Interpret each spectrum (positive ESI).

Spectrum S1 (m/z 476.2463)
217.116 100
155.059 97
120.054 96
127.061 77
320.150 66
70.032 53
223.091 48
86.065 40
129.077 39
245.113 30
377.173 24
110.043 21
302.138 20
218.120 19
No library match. Formula: undetermined. It comes off at 168 s.

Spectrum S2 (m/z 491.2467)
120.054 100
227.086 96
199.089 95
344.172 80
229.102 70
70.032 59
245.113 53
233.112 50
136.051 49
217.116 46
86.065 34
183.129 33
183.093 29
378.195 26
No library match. Formula: undetermined. It comes off at 169 s.

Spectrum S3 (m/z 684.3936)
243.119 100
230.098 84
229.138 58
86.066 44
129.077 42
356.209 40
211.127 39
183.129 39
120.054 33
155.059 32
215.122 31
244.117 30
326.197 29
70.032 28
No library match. Formula: undetermined. It comes off at 170 s.

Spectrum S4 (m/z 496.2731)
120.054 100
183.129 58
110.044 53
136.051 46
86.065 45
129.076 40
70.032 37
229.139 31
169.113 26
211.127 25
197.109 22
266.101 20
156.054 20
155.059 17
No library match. Formula: undetermined. It comes off at 173 s.

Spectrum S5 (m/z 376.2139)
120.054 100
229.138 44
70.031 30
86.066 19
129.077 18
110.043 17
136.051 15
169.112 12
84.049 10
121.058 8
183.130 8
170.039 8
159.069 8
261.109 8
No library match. Formula: undetermined. It comes off at 179 s.

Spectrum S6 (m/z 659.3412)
344.173 100 C17H22N5O3+
227.086 47
169.076 39 C11H9N2+
199.089 25
141.078 24
659.340 24 C32H47N6O9+ precursor
120.054 22
345.175 19
229.102 17
491.248 13
245.112 12 C8H15N5O4+•
217.116 12
70.031 11
316.155 9
Tentative composition C32H47N6O9+. This spectrum alone may not be enough to confirm it. It comes off at 180 s.
Chance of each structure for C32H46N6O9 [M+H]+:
  CC(N)C(=O)N1CCCC1C(=O)NC(Cc1ccccc1)C(=O)N1CCCC1C(=O)NC(CCC(=O)O)C(=O)NC(C(=O)O)C(C)C (in silico): 15%
  not listed: 85%

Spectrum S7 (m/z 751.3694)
489.231 100 C19H33N6O9+
263.125 92 C11H15N6O2+
751.368 70 C38H51N6O10+ precursor
326.161 66
261.110 62 C11H13N6O2+
233.113 42 C9H17N2O5+
197.110 37
360.184 35
166.065 34 C12H8N+
169.112 33
490.234 29
136.051 24
461.235 21 C18H33N6O8+
209.074 17
Tentative composition C38H51N6O10+. This spectrum alone may not be enough to confirm it. It comes off at 183 s.
Chance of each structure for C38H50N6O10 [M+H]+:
  CC(C)C(NC(=O)C1CCCN1C(=O)C(N)Cc1ccc(O)cc1)C(=O)NC(CCC(=O)O)C(=O)N1CCCC1C(=O)NC(Cc1ccccc1)C(=O)O: 49%
  not listed: 51%

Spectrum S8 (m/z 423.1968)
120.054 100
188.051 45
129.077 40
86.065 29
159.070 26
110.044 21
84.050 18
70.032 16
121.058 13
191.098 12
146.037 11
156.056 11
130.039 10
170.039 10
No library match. Formula: undetermined. Low-mass fragments fit 156.056 C9H6N3+, 130.039 C7H4N3+. It comes off at 184 s.

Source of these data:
Organism: Paenibacillus
Acquired on: impact HD
Time: 48 h
Material: bacterial culture extract
Treatment: coffee extract
Medium: Nutrient Broth
Dataset: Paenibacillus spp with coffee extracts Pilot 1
Keywords: Paenibacillus, Coffee
Accession: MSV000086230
